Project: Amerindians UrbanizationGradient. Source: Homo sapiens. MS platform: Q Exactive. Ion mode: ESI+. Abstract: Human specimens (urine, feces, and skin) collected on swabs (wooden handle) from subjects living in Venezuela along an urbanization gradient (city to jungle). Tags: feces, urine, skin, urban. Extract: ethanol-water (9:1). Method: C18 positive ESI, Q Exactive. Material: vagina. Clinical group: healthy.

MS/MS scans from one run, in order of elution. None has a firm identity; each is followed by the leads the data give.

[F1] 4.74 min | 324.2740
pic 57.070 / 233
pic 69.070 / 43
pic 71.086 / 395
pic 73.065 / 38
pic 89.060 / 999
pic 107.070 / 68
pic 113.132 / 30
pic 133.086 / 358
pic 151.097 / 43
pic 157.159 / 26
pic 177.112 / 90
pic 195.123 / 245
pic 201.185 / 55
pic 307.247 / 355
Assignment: Losses from the precursor: NH3 to 307.247. Peaks explained: 307.247 C16H35O5+, 89.060 C4H9O2+, 71.086 C5H11+. [M+NH4]+ of C16H34O5; best candidate, uncertain: CCCCCCCCOCCOCCOCCOCCO. Estimated probability 0.65.
Ranked candidates for C16H34O5 [M+NH4]+: CCCCCCCCOCCOCCOCCOCCO, p=65%; other, p=35%

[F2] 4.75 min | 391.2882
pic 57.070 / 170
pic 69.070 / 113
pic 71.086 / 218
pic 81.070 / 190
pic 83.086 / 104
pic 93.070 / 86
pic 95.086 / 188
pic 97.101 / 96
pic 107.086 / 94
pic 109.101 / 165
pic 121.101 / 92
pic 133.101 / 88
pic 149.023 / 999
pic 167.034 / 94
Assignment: Small ions: 109.101 C8H13+, 95.086 C7H11+, 81.070 C6H9+, 71.086 C5H11+, 57.070 C4H9+. Candidate ion formulas, none certain: C21H43O4S+, score 0.24. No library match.

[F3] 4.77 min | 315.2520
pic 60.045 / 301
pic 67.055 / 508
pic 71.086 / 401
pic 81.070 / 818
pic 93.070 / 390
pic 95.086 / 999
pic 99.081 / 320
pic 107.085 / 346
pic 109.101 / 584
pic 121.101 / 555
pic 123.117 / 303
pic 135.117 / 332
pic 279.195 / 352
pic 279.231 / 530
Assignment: Losses from the precursor: 2 H2O to 279.231. Main product ions: 279.231 C18H31O2+, 109.101 C8H13+, 95.086 C7H11+, 81.070 C6H9+. Likely formula C18H34O4 ([M+H]+, ion C18H35O4+). Likely class: Fatty Acyls. Estimated probability 0.79.

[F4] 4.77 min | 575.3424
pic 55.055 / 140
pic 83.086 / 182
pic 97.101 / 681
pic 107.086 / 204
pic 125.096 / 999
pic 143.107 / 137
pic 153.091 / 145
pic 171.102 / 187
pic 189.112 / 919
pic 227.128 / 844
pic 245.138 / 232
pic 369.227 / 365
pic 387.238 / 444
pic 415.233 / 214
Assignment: Main product ions: 227.128 C12H19O4+, 189.112 C9H17O4+, 97.101 C7H13+. Tentative composition C29H51O11+.

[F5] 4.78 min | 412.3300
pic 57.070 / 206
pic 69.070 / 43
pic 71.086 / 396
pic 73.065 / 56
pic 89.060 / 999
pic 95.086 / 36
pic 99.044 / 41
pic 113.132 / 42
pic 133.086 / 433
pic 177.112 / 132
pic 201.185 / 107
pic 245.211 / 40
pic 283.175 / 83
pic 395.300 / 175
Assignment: Small ions: 89.060 C4H9O2+, 73.065 C4H9O+, 71.086 C5H11+, 57.070 C4H9+. Possible markers: 89.060 (polyethylene glycol unit). No formula scored well. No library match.

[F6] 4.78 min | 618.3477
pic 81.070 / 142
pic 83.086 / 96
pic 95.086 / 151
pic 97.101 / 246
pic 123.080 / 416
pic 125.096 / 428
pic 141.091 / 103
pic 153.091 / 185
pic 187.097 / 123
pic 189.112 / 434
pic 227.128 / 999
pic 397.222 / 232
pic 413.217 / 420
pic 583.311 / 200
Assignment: Losses from the precursor: H2O + NH3 to 583.311. Tentative composition C30H52NO12+. Another ion of the same compound would help confirm this. Estimated probability 0.68.

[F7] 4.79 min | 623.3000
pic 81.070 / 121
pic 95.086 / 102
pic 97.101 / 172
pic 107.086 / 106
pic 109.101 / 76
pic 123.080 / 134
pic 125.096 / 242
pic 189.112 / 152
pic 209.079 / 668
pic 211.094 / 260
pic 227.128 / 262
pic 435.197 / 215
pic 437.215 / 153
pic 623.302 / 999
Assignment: Fragment formulas: 227.128 C12H19O4+, 209.079 C9H14NaO4+. Tentative composition C30H48NaO12+. Estimated probability 0.58.

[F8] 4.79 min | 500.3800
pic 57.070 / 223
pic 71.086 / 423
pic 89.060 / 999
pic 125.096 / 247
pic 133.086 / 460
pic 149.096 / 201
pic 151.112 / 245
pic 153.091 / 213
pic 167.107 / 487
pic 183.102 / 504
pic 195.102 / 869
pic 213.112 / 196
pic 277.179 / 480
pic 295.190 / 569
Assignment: Fragments: 195.102 C11H15O3+, 89.060 C4H9O2+. Likely formula C24H50O9 ([M+NH4]+, ion C24H54NO9+). Estimated probability 0.71.
Ranked candidates for C24H50O9 [M+NH4]+: CCCCCCCCOCCOCCOCCOCCOCCOCCOCCOCCO, p=36%; other, p=64%

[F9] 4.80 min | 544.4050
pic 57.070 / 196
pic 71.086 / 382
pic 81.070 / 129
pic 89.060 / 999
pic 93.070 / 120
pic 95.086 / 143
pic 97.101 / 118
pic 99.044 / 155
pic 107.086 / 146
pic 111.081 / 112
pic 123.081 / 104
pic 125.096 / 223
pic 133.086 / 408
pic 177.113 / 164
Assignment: [M+NH4]+ of C26H54O10; best candidate, uncertain: CCCCCCCCOCCOCCOCCOCCOCCOCCOCCOCCOCCO. Likely class: Organooxygen compounds. This scan alone may not settle the call. Estimated probability 0.52.
Ranked candidates for C26H54O10 [M+NH4]+: CCCCCCCCOCCOCCOCCOCCOCCOCCOCCOCCOCCO, p=52%; CCCCC(CC)COCCOCCOCCOCCOCCOCCOCCOCCOCCO, p=6%; other, p=42%

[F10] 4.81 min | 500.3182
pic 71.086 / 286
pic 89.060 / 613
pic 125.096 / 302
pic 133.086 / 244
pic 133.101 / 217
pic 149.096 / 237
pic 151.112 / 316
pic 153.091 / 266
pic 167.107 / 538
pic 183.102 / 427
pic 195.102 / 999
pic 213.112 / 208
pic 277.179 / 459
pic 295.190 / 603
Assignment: Small ions: 89.060 C4H9O2+, 71.086 C5H11+. Possible markers: 89.060 (polyethylene glycol unit). Candidate ion formulas, none certain: C24H47NNaO8+, score 0.09. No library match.

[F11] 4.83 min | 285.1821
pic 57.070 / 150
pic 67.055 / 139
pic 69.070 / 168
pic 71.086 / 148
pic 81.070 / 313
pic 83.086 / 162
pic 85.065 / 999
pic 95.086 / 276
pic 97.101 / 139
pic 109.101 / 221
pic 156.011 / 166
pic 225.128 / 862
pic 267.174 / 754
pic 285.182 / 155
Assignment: Tentative composition C19H25O2+. Estimated probability 0.79.

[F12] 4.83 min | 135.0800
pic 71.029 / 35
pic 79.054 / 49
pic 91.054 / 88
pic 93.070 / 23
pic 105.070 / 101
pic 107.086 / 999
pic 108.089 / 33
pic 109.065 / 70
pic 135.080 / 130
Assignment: Losses from the precursor: CO to 107.086, CH2O to 105.070. Peaks explained: 107.086 C8H11+, 105.070 C8H9+. Likely formula C9H10O ([M+H]+, ion C9H11O+). Likely class: Benzene and substituted derivatives. Estimated probability 0.88.
Ranked candidates for C9H10O [M+H]+: 3,4-Dimethylbenzaldehyde, Cc1ccc(C=O)cc1C, p=15%; 2,4-Dimethylbenzaldehyde, Cc1ccc(C=O)c(C)c1, p=7%; 3,5-Dimethylbenzaldehyde, Cc1cc(C)cc(C=O)c1, p=4%; other, p=74%

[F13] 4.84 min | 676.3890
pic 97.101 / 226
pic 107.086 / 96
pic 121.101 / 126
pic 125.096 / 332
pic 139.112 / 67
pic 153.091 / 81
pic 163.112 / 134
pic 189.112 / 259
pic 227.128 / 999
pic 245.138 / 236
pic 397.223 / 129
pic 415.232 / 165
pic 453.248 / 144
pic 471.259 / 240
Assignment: Likely formula C33H54O13 ([M+NH4]+, ion C33H58NO13+). This scan alone may not settle the call. Estimated probability 0.71.

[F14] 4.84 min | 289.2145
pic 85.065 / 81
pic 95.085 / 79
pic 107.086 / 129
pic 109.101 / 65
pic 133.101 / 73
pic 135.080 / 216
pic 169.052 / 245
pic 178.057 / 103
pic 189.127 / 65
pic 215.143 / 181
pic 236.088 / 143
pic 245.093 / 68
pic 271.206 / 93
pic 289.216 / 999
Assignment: Peaks explained: 271.206 C19H27O+, 215.143 C15H19O+, 189.127 C13H17O+, 107.086 C8H11+, 95.085 C7H11+, 85.065 C5H9O+. Tentative composition C19H29O2+. Estimated probability 0.80.

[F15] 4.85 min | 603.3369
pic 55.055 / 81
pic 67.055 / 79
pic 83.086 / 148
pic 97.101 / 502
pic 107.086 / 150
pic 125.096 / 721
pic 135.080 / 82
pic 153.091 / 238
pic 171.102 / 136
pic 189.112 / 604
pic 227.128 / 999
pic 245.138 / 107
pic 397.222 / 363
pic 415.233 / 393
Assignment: Peaks explained: 227.128 C12H19O4+, 189.112 C9H17O4+. Tentative composition C30H51O12+.

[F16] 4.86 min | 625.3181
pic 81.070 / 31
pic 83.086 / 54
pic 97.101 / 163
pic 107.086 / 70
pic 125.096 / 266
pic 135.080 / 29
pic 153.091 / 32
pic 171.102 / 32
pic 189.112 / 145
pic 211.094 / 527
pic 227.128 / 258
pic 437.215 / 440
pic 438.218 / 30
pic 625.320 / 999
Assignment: Assigned ions: 227.128 C12H19O4+, 211.094 C9H16NaO4+, 97.101 C7H13+. Tentative composition C30H50NaO12+.

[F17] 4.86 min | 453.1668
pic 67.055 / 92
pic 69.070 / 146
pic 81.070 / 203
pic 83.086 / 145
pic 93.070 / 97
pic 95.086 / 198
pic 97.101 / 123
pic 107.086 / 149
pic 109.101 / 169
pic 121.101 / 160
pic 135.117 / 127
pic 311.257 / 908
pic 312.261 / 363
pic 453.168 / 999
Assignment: Small ions: 109.101 C8H13+, 107.086 C8H11+, 95.086 C7H11+, 81.070 C6H9+, 69.070 C5H9+. No formula scored well. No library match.

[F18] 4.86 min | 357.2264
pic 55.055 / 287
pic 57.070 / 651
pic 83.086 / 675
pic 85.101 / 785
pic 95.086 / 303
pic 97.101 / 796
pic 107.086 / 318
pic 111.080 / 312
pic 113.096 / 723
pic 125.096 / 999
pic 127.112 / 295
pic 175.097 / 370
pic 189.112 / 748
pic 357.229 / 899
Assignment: Candidate ion formulas, none certain: C19H33O6+, score 0.81. The first would be C19H32O6 as [M+H]+. Under C19H33O6+: assigned ions: 97.101 C7H13+, 85.101 C6H13+. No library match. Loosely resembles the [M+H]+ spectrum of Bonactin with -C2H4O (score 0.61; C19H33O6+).

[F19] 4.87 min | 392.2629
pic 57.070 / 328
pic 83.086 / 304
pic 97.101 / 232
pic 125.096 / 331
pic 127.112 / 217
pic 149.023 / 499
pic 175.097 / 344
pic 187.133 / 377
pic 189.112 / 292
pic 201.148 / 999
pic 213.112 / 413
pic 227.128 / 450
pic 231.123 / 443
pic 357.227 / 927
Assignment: Losses from the precursor: H2O + NH3 to 357.227. Tentative composition C19H38NO7+.

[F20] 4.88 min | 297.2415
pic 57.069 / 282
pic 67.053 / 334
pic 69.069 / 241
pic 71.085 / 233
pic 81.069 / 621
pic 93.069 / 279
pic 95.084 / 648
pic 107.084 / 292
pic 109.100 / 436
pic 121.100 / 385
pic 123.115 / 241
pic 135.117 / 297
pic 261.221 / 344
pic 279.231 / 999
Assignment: Losses from the precursor: H2O to 279.231, 2 H2O to 261.221. The ion is C18H33O3+. This scan alone may not settle the call. Estimated probability 0.98.

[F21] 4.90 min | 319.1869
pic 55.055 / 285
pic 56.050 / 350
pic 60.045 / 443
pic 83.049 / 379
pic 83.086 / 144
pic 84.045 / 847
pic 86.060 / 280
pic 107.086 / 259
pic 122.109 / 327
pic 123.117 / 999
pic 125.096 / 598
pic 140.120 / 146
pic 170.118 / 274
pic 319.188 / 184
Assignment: Likely formula C17H28O4 ([M+Na]+, ion C17H28NaO4+). This scan alone may not settle the call. Estimated probability 0.71.

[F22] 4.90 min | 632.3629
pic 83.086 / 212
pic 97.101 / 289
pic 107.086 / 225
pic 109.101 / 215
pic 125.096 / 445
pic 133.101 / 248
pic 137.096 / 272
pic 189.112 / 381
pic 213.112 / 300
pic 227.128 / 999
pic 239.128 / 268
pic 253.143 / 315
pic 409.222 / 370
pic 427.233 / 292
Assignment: Small ions: 109.101 C8H13+, 107.086 C8H11+, 97.101 C7H13+, 83.086 C6H11+. Candidate ion formulas, none certain: C31H54NO12+, score 0.45. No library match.

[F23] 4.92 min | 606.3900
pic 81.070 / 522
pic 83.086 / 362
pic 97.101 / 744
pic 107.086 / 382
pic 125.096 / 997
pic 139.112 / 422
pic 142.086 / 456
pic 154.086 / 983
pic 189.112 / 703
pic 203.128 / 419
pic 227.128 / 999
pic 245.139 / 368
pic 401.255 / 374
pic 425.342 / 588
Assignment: Small ions: 107.086 C8H11+, 97.101 C7H13+, 83.086 C6H11+, 81.070 C6H9+. Candidate ion formulas, none certain: C34H57NO6P+, score 0.26. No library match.

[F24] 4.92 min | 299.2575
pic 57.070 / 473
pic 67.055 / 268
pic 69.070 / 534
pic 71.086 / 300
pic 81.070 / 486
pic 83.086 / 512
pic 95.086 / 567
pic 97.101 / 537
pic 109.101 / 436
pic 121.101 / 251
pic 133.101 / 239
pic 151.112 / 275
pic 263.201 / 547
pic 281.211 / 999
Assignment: Peaks explained: 97.101 C7H13+, 95.086 C7H11+, 83.086 C6H11+, 81.070 C6H9+, 69.070 C5H9+, 57.070 C4H9+. Likely formula C18H34O3 ([M+H]+, ion C18H35O3+). Estimated probability 0.76.

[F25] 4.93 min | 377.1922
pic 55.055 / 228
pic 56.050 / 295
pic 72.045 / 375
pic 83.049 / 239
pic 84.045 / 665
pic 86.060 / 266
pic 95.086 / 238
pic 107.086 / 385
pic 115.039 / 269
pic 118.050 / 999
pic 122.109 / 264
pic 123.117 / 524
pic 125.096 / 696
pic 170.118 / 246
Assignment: Small ions: 123.117 C9H15+, 118.050 C4H8NO3+, 107.086 C8H11+, 84.045 C4H6NO+, 72.045 C3H6NO+. Possible markers: 84.045 (glutamate or glutamine fragment). Candidate ion formulas, none certain: C16H29N2O8+, score 0.28; C17H33N2O3S2+, score 0.10. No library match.

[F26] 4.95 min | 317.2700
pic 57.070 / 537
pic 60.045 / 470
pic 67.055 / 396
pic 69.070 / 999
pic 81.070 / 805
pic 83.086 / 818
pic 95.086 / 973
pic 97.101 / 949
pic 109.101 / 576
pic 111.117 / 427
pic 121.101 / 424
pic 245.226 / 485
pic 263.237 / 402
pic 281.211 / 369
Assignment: Fragment formulas: 97.101 C7H13+, 95.086 C7H11+, 69.070 C5H9+. Likely 9,10-Dihydroxystearic acid, CCCCCCCCC(O)C(O)CCCCCCCC(=O)O or a close isomer (C18H36O4, [M+H]+). Estimated probability 0.82.

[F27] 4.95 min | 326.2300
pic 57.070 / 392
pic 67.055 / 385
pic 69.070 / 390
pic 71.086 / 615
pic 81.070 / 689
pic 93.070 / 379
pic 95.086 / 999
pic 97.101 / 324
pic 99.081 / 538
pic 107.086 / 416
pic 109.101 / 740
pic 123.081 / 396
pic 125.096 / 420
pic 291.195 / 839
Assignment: Small ions: 109.101 C8H13+, 107.086 C8H11+, 95.086 C7H11+, 81.070 C6H9+, 71.086 C5H11+. No formula scored well. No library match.

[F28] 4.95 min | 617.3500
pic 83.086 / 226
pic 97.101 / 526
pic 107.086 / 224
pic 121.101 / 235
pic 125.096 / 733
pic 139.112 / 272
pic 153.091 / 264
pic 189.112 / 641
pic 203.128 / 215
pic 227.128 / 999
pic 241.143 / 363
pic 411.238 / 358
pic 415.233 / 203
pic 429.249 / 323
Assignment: Assigned ions: 227.128 C12H19O4+, 189.112 C9H17O4+. Tentative composition C31H53O12+.

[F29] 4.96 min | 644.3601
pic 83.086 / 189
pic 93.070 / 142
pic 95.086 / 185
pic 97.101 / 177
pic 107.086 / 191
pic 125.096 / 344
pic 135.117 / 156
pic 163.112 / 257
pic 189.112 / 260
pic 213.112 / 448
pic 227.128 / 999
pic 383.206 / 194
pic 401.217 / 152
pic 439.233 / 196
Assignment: Small ions: 163.112 C11H15O+, 107.086 C8H11+, 97.101 C7H13+, 95.086 C7H11+, 83.086 C6H11+. Candidate ion formulas, none certain: C32H54NO12+, score 0.11. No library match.
